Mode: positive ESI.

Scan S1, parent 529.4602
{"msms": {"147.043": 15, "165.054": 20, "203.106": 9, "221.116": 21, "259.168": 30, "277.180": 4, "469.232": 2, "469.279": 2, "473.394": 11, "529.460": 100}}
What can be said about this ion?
Tentatively CCCCCCCCCCCCCCCCCCOC(=O)C=Cc1cc(C(C)(C)C)c(O)c(C(C)(C)C)c1 or a related isomer (C35H60O3, [M+H]+). It comes off at 8.4 min.
Peak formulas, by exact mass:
  147.043 C9H7O2+
  165.054 C9H9O3+
  203.106 C13H15O2+
  221.116 C13H17O3+
  259.168 C17H23O2+
  277.180 C17H25O3+
  529.460 C35H61O3+ (precursor)
Structure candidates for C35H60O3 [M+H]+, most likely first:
  CCCCCCCCCCCCCCCCCCOC(=O)C=Cc1cc(C(C)(C)C)c(O)c(C(C)(C)C)c1: 69%
  other: 31%

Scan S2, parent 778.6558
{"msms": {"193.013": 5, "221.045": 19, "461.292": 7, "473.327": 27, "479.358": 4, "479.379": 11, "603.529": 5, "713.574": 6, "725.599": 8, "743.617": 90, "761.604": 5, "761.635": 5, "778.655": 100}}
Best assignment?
Ion formula probably C47H88NO7+. It comes off at 8.4 min.
Peak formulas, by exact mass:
  193.013 C9H5O5+
  221.045 C11H9O5+
  743.617 C47H83O6+ loss of H2O + NH3
  761.635 C47H85O7+ loss of NH3
  778.655 C47H88NO7+ (precursor)

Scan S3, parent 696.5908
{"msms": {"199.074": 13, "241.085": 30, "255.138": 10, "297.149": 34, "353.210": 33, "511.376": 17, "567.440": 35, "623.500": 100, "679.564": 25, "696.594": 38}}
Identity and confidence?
Ion formula probably C45H78NO4+. It comes off at 9.6 min.
Peak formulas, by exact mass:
  199.074 C13H11O2+
  241.085 C15H13O3+
  255.138 C17H19O2+
  297.149 C19H21O3+
  353.210 C23H29O3+
  511.376 C33H51O4+
  567.440 C37H59O4+
  623.500 C41H67O4+ loss of C4H11N
  679.564 C45H75O4+ loss of NH3
  696.594 C45H78NO4+ (precursor)

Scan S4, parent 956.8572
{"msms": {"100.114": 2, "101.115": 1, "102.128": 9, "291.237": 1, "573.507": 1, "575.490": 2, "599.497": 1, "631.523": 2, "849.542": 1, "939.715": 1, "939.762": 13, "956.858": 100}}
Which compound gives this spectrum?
Ion formula probably C61H114NO6+. A better scan would help confirm this. It comes off at 10.3 min.

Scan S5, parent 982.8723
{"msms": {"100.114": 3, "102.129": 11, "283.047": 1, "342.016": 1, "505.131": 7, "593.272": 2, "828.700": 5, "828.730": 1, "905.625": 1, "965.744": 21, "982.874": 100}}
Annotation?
Ion formula probably C63H116NO6+. A better scan would help confirm this. It comes off at 10.4 min.

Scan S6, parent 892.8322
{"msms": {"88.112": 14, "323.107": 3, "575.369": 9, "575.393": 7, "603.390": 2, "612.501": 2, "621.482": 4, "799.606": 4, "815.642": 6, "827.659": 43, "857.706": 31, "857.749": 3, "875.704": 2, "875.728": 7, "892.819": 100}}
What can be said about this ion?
Ion formula probably C56H110NO6+. A better scan would help confirm this. It comes off at 10.4 min.

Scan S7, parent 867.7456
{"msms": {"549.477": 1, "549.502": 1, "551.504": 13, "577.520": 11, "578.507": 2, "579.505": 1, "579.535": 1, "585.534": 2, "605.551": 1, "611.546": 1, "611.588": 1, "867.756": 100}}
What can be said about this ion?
Ion formula probably C56H99O6+. A better scan would help confirm this. It comes off at 10.6 min.
Peak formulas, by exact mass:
  549.502 C39H65O+
  551.504 C35H67O4+
  577.520 C37H69O4+
  578.507 C40H66O2+•
  579.535 C37H71O4+
  605.551 C39H73O4+

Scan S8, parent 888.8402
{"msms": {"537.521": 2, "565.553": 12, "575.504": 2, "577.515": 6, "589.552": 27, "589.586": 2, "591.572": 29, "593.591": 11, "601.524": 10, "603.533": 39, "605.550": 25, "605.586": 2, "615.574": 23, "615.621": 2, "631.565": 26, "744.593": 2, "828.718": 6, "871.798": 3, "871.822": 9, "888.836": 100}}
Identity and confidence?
Likely formula C57H106O5 ([M+NH4]+, ion C57H110NO5+). Class: Glycerolipids. It comes off at 11.1 min.
Peak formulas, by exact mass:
  537.521 C35H69O3+
  565.553 C37H73O3+
  575.504 C37H67O4+
  577.515 C37H69O4+
  589.552 C39H73O3+
  591.572 C39H75O3+
  593.591 C39H77O3+
  603.533 C39H71O4+
  605.550 C39H73O4+
  605.586 C40H77O3+
  615.574 C41H75O3+
  631.565 C41H75O4+
  888.836 C57H110NO5+ (precursor)

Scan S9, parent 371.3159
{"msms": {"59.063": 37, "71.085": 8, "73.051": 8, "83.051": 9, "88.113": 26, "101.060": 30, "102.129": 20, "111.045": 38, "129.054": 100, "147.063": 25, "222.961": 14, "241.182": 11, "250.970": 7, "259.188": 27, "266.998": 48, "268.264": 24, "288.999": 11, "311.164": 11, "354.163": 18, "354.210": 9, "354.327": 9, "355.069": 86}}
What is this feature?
Fragments with one fitting formula: 111.045 C6H7O2+, 71.085 C5H11+. No confident formula. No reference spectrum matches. It comes off at 12.4 min.

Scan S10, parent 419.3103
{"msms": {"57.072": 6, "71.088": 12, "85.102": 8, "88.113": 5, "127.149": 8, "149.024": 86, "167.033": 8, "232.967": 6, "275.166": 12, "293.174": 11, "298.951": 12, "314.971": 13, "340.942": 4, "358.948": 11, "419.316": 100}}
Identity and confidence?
Fragments with one fitting formula: 88.113 C5H14N+, 85.102 C6H13+. No confident formula. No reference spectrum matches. It comes off at 15.4 min.

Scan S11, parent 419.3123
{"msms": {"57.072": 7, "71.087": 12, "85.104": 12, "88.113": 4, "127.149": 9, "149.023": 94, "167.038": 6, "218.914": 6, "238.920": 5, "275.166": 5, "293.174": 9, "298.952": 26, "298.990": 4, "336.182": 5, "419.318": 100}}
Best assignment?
Tentatively Diisononyl phthalate, CC(C)CCCCCCOC(=O)c1ccccc1C(=O)OCCCCCCC(C)C or a related isomer (C26H42O4, [M+H]+). A better scan would help confirm this. It comes off at 17.9 min.
Peak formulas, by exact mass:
  127.149 C9H19+
  149.023 C8H5O3+
  275.166 C17H23O3+
  293.174 C17H25O4+
  419.318 C26H43O4+ (precursor)
Structure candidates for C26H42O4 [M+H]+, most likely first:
  Diisononyl phthalate, CC(C)CCCCCCOC(=O)c1ccccc1C(=O)OCCCCCCC(C)C: 69%
  Bis(3,5,5-trimethylhexyl) phthalate, CC(CCOC(=O)c1ccccc1C(=O)OCCC(C)CC(C)(C)C)CC(C)(C)C: 6%
  other: 25%

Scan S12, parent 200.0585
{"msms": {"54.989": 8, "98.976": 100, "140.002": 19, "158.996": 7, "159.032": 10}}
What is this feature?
Probably not a sample metabolite as such: calcium adduct ion, CaC7H14NO3+. It comes off at 18.0 min.

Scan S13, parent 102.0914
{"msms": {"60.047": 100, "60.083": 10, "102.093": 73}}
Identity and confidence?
Ion formula probably C5H12NO+. It comes off at 18.0 min.

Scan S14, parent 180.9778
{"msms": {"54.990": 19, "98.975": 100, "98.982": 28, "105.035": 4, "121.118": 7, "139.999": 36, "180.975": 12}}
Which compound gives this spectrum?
Likely inorganic or metal-containing ion. It comes off at 18.0 min.

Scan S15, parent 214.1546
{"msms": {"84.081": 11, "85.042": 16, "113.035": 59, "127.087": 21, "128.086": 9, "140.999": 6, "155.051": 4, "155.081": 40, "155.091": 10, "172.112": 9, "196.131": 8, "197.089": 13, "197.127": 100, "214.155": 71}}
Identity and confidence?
Ion formula probably C10H20N3O2+. It comes off at 18.0 min.
Peak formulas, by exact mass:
  84.081 C5H10N+
  113.035 C4H5N2O2+
  127.087 C6H11N2O+ loss of C4H9NO
  155.081 C7H11N2O2+ loss of C3H9N
  197.127 C10H17N2O2+ loss of NH3
  214.155 C10H20N3O2+ (precursor)

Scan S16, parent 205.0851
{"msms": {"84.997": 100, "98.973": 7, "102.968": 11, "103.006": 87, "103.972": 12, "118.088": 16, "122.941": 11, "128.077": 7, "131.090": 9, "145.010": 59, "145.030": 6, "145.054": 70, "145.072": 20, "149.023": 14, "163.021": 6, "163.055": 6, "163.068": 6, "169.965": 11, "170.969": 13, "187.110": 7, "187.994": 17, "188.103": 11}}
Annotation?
Probably not a sample metabolite as such: calcium adduct ion, CaC6H17N2O3+. It comes off at 18.2 min.

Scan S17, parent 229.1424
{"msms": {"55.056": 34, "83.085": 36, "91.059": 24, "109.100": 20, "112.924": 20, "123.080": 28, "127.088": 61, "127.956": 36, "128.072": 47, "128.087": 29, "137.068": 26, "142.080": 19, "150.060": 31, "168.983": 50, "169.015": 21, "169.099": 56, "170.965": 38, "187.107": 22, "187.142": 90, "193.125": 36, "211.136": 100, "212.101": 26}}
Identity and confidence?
Losses from the precursor: C6H10O4 to 83.085. Fragments with one fitting formula: 83.085 C6H11+. No confident formula. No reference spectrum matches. It comes off at 18.2 min.

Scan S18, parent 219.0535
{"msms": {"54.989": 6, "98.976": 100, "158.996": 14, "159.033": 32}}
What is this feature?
Likely metal adduct ion. It comes off at 18.2 min.

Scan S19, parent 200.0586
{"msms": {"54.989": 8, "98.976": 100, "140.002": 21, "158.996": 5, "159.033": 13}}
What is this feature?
Probably not a sample metabolite as such: calcium adduct ion, CaC7H14NO3+. It comes off at 18.4 min.

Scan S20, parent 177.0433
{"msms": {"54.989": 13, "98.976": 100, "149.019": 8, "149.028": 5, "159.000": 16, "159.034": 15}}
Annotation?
Likely metal adduct ion. It comes off at 18.4 min.

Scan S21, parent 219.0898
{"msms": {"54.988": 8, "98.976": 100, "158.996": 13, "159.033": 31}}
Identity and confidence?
Likely metal adduct ion. It comes off at 18.4 min.

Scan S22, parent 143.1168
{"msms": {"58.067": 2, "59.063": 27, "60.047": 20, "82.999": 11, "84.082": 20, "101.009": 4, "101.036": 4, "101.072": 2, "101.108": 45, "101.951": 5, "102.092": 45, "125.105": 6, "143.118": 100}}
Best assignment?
Ion formula probably C7H15N2O+. The call may need more than this one scan. It comes off at 18.6 min.
Peak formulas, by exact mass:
  101.108 C5H13N2+ loss of C2H2O
  102.092 C5H12NO+ loss of C2H3N
  143.118 C7H15N2O+ (precursor)

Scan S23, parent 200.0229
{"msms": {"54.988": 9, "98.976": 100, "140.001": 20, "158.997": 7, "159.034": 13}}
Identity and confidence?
Probably not a sample metabolite as such: calcium adduct ion, CaC6H10NO4+. It comes off at 18.6 min.

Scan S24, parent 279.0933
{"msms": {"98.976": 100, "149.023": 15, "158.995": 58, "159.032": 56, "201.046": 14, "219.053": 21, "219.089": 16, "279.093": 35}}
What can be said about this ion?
Likely metal adduct ion. It comes off at 18.6 min.

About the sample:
Species: Homo sapiens
Material: plasma
Project: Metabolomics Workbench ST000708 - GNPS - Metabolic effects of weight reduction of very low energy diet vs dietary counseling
